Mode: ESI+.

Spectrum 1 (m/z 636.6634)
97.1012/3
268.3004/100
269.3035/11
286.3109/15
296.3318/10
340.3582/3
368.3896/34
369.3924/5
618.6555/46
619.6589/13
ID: Tentatively N-[(2S,3R)-3-hydroxyoctadecan-2-yl]tetracosanamide, CCCCCCCCCCCCCCCCCCCCCCCC(=O)NC(C)C(O)CCCCCCCCCCCCCCC or a related isomer (C42H85NO2, [M+H]+). (p = 0.57). RT = 66.9 min.
Peak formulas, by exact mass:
268.3004 = C18H38N+
286.3109 = C18H40NO+
296.3318 = C20H42N+
368.3896 = C24H50NO+
618.6555 = C42H84NO+ (H2O lost)
Ranked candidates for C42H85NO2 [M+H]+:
N-[(2S,3R)-3-hydroxyoctadecan-2-yl]tetracosanamide, CCCCCCCCCCCCCCCCCCCCCCCC(=O)NC(C)C(O)CCCCCCCCCCCCCCC: 0.57
N-(1-hydroxyoctadecan-2-yl)tetracosanamide, CCCCCCCCCCCCCCCCCCCCCCCC(=O)NC(CO)CCCCCCCCCCCCCCCC: 0.08
not listed: 0.35

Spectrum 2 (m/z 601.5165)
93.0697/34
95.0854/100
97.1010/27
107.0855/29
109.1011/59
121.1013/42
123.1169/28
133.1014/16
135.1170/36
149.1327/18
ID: Ion formula probably C39H69O4+. (p = 0.85). RT = 66.1 min.
Peak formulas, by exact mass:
93.0697 = C7H9+
95.0854 = C7H11+
97.1010 = C7H13+
107.0855 = C8H11+
109.1011 = C8H13+
121.1013 = C9H13+
123.1169 = C9H15+
133.1014 = C10H13+
135.1170 = C10H15+
149.1327 = C11H17+

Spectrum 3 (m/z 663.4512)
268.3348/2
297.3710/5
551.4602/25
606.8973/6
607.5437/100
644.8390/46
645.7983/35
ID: The ion is C42H64O4P+. A better scan would help confirm this. Much of the strong signal is not assigned to this ion. RT = 66.8 min

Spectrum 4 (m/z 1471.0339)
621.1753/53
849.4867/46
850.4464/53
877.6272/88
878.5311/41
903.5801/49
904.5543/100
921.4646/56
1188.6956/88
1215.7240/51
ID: Ion formula probably C81H150NO17P2+. Much of the strong signal is not assigned to this ion. RT = 66.4 min

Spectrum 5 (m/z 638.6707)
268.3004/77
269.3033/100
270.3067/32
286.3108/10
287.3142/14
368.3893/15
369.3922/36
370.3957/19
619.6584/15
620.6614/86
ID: Ion formula probably C42H86NO2+. The selected precursor is its M+2 isotope peak. RT = 67.0 min

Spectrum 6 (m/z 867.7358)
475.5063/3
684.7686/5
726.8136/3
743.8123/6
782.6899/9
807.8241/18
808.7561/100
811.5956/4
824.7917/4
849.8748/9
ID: The ion is C51H99N2O8+. This ion alone may not settle the call. Much of the strong signal is not assigned to this ion. RT = 66.9 min

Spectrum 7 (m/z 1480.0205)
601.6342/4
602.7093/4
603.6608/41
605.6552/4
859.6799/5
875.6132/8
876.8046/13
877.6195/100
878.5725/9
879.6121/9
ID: Ion formula probably C81H150NaO17P2+. A better scan would help confirm this. Much of the strong signal is not assigned to this ion. RT = 67.8 min

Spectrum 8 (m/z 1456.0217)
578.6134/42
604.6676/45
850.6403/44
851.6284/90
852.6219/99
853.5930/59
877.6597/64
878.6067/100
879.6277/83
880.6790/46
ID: Ion formula probably C81H149O17P2+. This ion alone may not settle the call. Much of the strong signal is not assigned to this ion. RT = 67.3 min

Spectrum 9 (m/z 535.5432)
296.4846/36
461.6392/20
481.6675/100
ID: Reads as inorganic or metal-containing ion. A better scan would help confirm this. (p = 0.78). RT = 67.5 min

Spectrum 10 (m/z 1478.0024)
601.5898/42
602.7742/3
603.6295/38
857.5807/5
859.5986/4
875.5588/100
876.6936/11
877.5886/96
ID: Ion formula probably C81H148NaO17P2+. A better scan would help confirm this. Much of the strong signal is not assigned to this ion. RT = 67.3 min

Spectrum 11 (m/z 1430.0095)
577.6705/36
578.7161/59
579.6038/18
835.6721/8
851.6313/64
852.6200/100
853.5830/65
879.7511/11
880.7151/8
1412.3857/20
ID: Ion formula probably C79H147O17P2+. This ion alone may not settle the call. Much of the strong signal is not assigned to this ion. RT = 67.2 min

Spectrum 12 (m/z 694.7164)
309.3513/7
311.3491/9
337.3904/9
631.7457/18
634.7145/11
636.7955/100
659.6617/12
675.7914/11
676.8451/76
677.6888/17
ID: Reads as inorganic or metal-containing ion. (p = 0.65). RT = 67.0 min

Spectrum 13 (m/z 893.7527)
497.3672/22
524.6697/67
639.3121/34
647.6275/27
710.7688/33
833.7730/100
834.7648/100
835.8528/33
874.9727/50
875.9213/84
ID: Ion formula probably C53H101N2O8+. This ion alone may not settle the call. RT = 67.0 min

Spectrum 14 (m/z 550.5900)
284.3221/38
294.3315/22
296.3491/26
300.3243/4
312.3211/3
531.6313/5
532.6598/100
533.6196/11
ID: The ion is C37H76NO+. A better scan would help confirm this. RT = 66.2 min

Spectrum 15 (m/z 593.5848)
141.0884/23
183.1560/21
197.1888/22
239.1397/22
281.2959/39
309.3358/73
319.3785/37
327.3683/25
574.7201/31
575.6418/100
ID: Ion formula probably C39H77O3+. A better scan would help confirm this. RT = 66.9 min

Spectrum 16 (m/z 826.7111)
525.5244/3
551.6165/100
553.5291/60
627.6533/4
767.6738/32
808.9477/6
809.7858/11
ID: The ion is C49H96NO8+. A better scan would help confirm this. RT = 66.9 min

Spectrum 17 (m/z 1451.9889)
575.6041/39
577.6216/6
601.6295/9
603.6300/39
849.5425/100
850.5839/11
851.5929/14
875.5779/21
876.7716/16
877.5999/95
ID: Ion formula probably C79H146NaO17P2+. A better scan would help confirm this. Much of the strong signal is not assigned to this ion. RT = 67.0 min

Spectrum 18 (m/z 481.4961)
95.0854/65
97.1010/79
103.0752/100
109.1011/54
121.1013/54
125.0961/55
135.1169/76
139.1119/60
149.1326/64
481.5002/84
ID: Tentatively Methyl hentriacontanoate, CCCCCCCCCCCCCCCCCCCCCCCCCCCCCCC(=O)OC or a related isomer (C32H64O2, [M+H]+). Class: Fatty Acyls. (p = 0.51). RT = 67.5 min.
Peak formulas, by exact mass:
95.0854 = C7H11+
97.1010 = C7H13+
103.0752 = C5H11O2+
109.1011 = C8H13+
121.1013 = C9H13+
125.0961 = C8H13O+
135.1169 = C10H15+
139.1119 = C9H15O+
149.1326 = C11H17+
481.5002 = C32H65O2+ precursor
Ranked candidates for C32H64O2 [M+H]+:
Methyl hentriacontanoate, CCCCCCCCCCCCCCCCCCCCCCCCCCCCCCC(=O)OC: 0.21
ethyl triacontanoate, CCCCCCCCCCCCCCCCCCCCCCCCCCCCCC(=O)OCC: 0.05
hexyl hexacosanoate, CCCCCCCCCCCCCCCCCCCCCCCCCC(=O)OCCCCCC: 0.04
not listed: 0.70

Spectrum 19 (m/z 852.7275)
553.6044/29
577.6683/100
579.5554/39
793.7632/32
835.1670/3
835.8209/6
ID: Ion formula probably C51H98NO8+. A better scan would help confirm this. RT = 66.9 min

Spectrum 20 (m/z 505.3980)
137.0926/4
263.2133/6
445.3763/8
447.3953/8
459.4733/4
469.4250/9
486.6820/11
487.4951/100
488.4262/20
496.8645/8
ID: Ion formula probably C30H53N2O4+. A better scan would help confirm this. RT = 67.9 min

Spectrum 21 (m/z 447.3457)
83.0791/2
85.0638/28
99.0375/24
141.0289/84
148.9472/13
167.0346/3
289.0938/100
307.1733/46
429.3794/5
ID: Ion formula probably C28H47O4+. A better scan would help confirm this. Much of the strong signal is not assigned to this ion. RT = 67.0 min

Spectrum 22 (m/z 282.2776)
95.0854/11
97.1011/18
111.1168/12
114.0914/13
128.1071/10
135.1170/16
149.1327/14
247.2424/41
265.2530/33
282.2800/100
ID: A weak lead: FA 18:1 amide, C18H35NO, [M+H]+. (p = 0.62). RT = 67.6 min.
Peak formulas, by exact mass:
95.0854 = C7H11+
97.1011 = C7H13+
111.1168 = C8H15+
114.0914 = C6H12NO+
128.1071 = C7H14NO+
135.1170 = C10H15+
149.1327 = C11H17+
247.2424 = C18H31+ (H2O + NH3 lost)
265.2530 = C18H33O+ (NH3 lost)
282.2800 = C18H36NO+ precursor

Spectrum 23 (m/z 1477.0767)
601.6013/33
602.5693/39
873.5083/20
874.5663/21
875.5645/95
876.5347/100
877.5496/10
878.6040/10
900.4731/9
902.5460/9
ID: Ion formula probably C81H154NO17P2+. The selected precursor is its M+2 isotope peak. RT = 67.6 min

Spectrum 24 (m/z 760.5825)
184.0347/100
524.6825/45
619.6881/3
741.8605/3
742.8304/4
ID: The ion is C42H83NO8P+. A better scan would help confirm this. RT = 66.4 min

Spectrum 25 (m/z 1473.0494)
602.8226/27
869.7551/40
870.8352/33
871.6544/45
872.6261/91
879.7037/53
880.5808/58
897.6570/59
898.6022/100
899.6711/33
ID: Ion formula probably C81H152NO17P2+. Much of the strong signal is not assigned to this ion. RT = 67.2 min

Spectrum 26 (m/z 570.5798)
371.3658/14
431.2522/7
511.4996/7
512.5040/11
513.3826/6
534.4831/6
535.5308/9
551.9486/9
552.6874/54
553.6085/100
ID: Ion formula probably C36H76NO3+. A better scan would help confirm this. RT = 67.5 min

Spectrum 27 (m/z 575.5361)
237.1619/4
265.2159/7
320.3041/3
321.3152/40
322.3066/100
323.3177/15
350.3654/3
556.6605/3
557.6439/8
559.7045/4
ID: Ion formula probably C36H72NaO3+. This ion alone may not settle the call. RT = 67.5 min

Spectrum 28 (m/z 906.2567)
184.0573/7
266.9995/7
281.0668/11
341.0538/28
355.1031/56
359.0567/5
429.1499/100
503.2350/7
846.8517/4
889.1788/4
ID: Reads as siloxane background ion. A better scan would help confirm this. (p = 0.93). RT = 66.5 min

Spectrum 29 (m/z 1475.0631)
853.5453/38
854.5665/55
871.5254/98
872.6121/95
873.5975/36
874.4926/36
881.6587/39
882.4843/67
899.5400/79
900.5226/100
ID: Ion formula probably C81H154NO17P2+. A better scan would help confirm this. Much of the strong signal is not assigned to this ion. RT = 67.8 min

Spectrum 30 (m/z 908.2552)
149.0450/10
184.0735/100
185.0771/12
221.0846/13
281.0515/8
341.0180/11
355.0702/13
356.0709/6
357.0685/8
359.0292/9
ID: Reads as siloxane background ion. A better scan would help confirm this. (p = 0.93). RT = 66.5 min

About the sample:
Organism or sample type: Homo sapiens
Mass spectrometer: LTQ Orbitrap Velos
Preparation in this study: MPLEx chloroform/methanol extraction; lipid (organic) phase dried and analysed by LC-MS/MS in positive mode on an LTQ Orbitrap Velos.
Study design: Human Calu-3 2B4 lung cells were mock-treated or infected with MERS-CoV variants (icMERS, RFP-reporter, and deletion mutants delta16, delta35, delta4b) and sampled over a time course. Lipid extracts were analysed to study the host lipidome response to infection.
Sample metadata: material: Calu-3 2B4 cells; method: lipidomics, positive mode; treatment: MERS-CoV delta4b mutant infection; time: 12 hours
Title: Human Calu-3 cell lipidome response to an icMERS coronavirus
